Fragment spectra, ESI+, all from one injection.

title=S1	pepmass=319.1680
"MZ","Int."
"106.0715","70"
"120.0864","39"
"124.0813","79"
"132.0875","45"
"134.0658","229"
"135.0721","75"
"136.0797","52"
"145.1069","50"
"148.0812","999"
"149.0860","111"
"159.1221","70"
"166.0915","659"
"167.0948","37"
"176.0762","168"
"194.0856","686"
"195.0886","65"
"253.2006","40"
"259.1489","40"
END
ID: The ion is C17H23N2O4+. A better scan would help confirm this. Much of the strong signal is not assigned to this ion. Retention 4.1 min.

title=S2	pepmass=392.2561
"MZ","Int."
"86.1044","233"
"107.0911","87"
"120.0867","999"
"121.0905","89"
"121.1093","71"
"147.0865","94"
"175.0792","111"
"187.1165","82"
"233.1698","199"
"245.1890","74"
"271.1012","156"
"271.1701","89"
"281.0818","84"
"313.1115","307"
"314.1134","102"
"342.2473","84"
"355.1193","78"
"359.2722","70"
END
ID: The ion is C21H34N3O4+. A better scan would help confirm this. Much of the strong signal is not assigned to this ion. Retention 4.1 min.

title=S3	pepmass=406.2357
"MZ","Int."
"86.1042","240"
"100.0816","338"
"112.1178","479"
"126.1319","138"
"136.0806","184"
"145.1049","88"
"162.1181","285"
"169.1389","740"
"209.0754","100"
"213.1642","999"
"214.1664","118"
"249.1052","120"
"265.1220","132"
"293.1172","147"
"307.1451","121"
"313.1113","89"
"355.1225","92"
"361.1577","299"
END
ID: Ion formula probably C21H32N3O5+. A better scan would help confirm this. Much of the strong signal is not assigned to this ion. Retention 4.1 min.

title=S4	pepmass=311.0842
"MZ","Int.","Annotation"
"92.0563","212",""
"93.0612","21",""
"108.0508","394",""
"109.0544","23",""
"110.0670","33",""
"125.0637","31",""
"127.0560","43","C10H7+ (C2H8N4O4S lost)"
"141.0593","45",""
"154.0666","113",""
"155.0741","81",""
"156.0168","424",""
"156.0822","999","C11H10N+ (CH5N3O4S lost)"
"157.0847","63",""
"173.0634","88","C8H13O2S+ (C4H2N4O2 lost)"
"218.0271","76",""
"230.0845","45",""
"245.1074","132",""
"311.0842","167","precursor"
END
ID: Likely Sulfadimethoxine, COc1cc(NS(=O)(=O)c2ccc(N)cc2)nc(OC)n1 (C12H14N4O4S, [M+H]+). Likely class: Benzene and substituted derivatives. Estimated probability 0.80. Retention 4.1 min.
Possible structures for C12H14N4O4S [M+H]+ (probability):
- Sulfadimethoxine, COc1cc(NS(=O)(=O)c2ccc(N)cc2)nc(OC)n1: 80%
- Sulfadoxine, COc1ncnc(NS(=O)(=O)c2ccc(N)cc2)c1OC: 8%
- sulphamoprine, COc1cc(OC)nc(NS(=O)(=O)c2ccc(N)cc2)n1: 7%
- not listed: 5%

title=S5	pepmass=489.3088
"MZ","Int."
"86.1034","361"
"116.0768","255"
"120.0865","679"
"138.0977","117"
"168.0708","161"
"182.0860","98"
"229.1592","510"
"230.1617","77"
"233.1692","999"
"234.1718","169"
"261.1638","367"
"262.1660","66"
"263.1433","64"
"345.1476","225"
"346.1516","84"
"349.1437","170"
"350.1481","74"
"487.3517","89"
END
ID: Likely formula C26H40N4O5 ([M+H]+, ion C26H41N4O5+). Much of the strong signal is not assigned to this ion. Retention 4.1 min.

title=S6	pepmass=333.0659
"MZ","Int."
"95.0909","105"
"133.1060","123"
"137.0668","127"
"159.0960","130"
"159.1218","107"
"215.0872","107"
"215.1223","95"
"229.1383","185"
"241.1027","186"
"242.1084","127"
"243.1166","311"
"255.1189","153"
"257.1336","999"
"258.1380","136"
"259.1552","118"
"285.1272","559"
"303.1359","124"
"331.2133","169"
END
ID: Ion formula probably C12H14N4NaO4S+. A better scan would help confirm this. Much of the strong signal is not assigned to this ion. Retention 4.1 min.

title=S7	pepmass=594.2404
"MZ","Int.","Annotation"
"126.0279","165",""
"199.1531","52","C12H23S+"
"208.0686","148",""
"209.1359","53","C13H21S+"
"213.1694","49","C13H25S+"
"227.1473","136","C13H23OS+"
"227.1835","58","C14H27S+"
"319.2451","131",""
"335.2401","136",""
"337.2556","445",""
"338.2589","79",""
"460.2543","102",""
"462.2692","999",""
"463.2729","224",""
"464.2723","45",""
"478.2640","165",""
"479.2664","62",""
"480.2787","79",""
END
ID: Ion formula probably C26H44NO10S2+. Likely class: Steroids and steroid derivatives. Estimated probability 0.64. Retention 4.1 min.
Possible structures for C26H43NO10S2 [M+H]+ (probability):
- CC(CCC(=O)NCCS(=O)(=O)O)C1CCC2C3C(O)C=C4CC(OS(=O)(=O)O)CCC4(C)C3CC(O)C12C: 30%
- not listed: 70%

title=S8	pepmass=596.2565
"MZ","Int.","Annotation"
"126.0280","203",""
"199.1524","67","C12H23S+"
"208.0685","156",""
"209.1371","69","C13H21S+"
"213.1681","71","C13H25S+"
"227.1472","151","C13H23OS+"
"227.1835","56","C14H27S+"
"319.2452","157",""
"320.2483","44",""
"335.2395","71",""
"337.2553","503",""
"338.2586","141",""
"460.2546","53",""
"462.2691","999",""
"463.2729","314",""
"464.2713","70",""
"478.2653","79",""
"480.2802","74",""
END
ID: [M+H]+ of C26H45NO10S2; a weak lead is 3-Sulfocholyltaurine, CC(CCC(=O)NCCS(=O)(=O)O)C1CCC2C3C(O)CC4CC(OS(=O)(=O)O)CCC4(C)C3CC(O)C12C or something close to it. Likely class: Steroids and steroid derivatives. Estimated probability 0.52. Retention 4.2 min.
Possible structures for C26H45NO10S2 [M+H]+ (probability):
- 3-Sulfocholyltaurine, CC(CCC(=O)NCCS(=O)(=O)O)C1CCC2C3C(O)CC4CC(OS(=O)(=O)O)CCC4(C)C3CC(O)C12C: 40%
- CC(CCC(=O)NCCS(=O)(=O)O)C1CCC2C3C(OS(=O)(=O)O)CC4CC(O)CCC4(C)C3CC(O)C12C: 13%
- CC(CCC(=O)NCCS(=O)(=O)O)C1CCC2C3C(OS(=O)(=O)O)C(O)C4CC(O)CCC4(C)C3CCC12C: 6%
- not listed: 41%

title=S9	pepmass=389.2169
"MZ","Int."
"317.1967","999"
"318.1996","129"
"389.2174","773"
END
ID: Likely formula C17H34O8 ([M+Na]+, ion C17H34NaO8+). A better scan would help confirm this. Estimated probability 0.76. Retention 4.2 min.
Possible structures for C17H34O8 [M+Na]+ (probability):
- CCCCOCCOCCOCCOCCOCCOCCC(=O)O: 23%
- not listed: 77%

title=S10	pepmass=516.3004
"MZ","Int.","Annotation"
"126.0278","999",""
"145.1062","90","C8H17S+"
"147.1223","187","C8H19S+"
"159.1228","229",""
"161.1371","230","C9H21S+"
"175.1527","113",""
"177.1322","96","C9H21OS+"
"185.1375","109","C11H21S+"
"199.1531","163","C12H23S+"
"208.0680","227",""
"213.1682","120","C13H25S+"
"319.2450","241",""
"337.2563","607",""
"338.2592","183",""
"355.2661","249",""
"462.2686","598","C26H40NO4S+ (3 H2O lost)"
"463.2732","201",""
"480.2796","220","C26H42NO5S+ (2 H2O lost)"
END
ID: The ion is C26H46NO7S+. Likely class: Steroids and steroid derivatives. Estimated probability 1.00. Retention 4.2 min.

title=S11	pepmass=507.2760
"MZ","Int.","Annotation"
"85.0345","56",""
"95.0919","33",""
"119.0910","34","C6H15S+"
"126.0283","136",""
"137.1012","65",""
"144.1075","47",""
"145.1079","37",""
"162.1146","34","C7H16NO3+"
"175.1538","67",""
"185.1370","43","C11H21S+"
"203.1479","73","C11H23OS+"
"221.1583","184","C11H25O2S+"
"381.2779","59",""
"382.2611","314",""
"383.2674","100",""
"435.2586","375","C20H39N2O6S+ (C3H4O2 lost)"
"436.2625","87",""
"507.2785","999",""
END
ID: Ion formula probably C23H43N2O8S+. Estimated probability 0.51. Retention 4.2 min.

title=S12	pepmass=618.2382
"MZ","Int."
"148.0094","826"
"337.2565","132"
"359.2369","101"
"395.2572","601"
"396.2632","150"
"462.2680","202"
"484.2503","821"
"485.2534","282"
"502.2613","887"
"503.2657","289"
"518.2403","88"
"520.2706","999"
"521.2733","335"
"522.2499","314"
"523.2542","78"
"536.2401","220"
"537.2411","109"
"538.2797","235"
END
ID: The ion is C26H45NNaO10S2+. Likely class: Steroids and steroid derivatives. Estimated probability 0.99. Retention 4.2 min.

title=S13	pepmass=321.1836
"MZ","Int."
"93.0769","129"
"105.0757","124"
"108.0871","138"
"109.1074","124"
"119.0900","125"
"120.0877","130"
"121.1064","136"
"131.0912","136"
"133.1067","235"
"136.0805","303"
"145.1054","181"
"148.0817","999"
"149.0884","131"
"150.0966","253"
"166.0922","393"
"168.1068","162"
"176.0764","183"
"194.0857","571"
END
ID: Ion formula probably C17H25N2O4+. The call may need more than this one scan. Much of the strong signal is not assigned to this ion. Retention 4.2 min.

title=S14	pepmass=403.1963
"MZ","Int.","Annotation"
"105.0758","24",""
"107.0912","21",""
"145.1078","21",""
"273.1354","23",""
"273.1717","109","C14H25O5+ (C3H7NaO4 lost)"
"331.1766","963",""
"332.1782","195",""
"333.1785","40",""
"345.1906","110",""
"346.1999","33",""
"403.1965","999","precursor"
END
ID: Likely formula C17H32O9 ([M+Na]+, ion C17H32NaO9+). Likely class: Carboxylic acids and derivatives. Estimated probability 0.81. Retention 4.2 min.
Possible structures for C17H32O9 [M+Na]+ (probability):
- C=CCOCCOCCOCCOCCOCCOCCOCC(=O)O: 21%
- C=COCCOCCOCCOCCOCCOCCOCCC(=O)O: 13%
- C=CC(=O)OCCOCCOCCOCCOCCOCCOCCO: 4%
- not listed: 62%

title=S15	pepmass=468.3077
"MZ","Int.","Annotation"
"86.1039","97",""
"107.0908","80",""
"109.1072","116",""
"110.0777","548",""
"120.0865","74",""
"135.1233","80",""
"156.0820","999","C11H10N+"
"157.0829","100",""
"159.1211","77",""
"180.1066","220",""
"269.1918","69",""
"271.2065","65","C19H27O+ (C5H15N3O5 lost)"
"297.1619","61",""
"344.1773","108",""
"345.1809","74",""
"422.3008","116","C23H40N3O4+ (CH2O2 lost)"
"466.2936","120",""
"468.3084","691","precursor"
END
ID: Likely formula C24H41N3O6 ([M+H]+, ion C24H42N3O6+). A better scan would help confirm this. Estimated probability 0.71. Retention 4.3 min.

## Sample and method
Sample origin: Mus musculus
MS platform: impact
Extract: 50% methanol
Latitude and longitude as deposited: 32.84 N, 117.26 W
Material: feces
Infection phase: post
Treatment: Trypanosoma cruzi infection (CL+Luc)
Health: Chagas disease (infected)
Method: LC-MS C18 positive ESI, maXis Impact
Time: day 3 post-infection
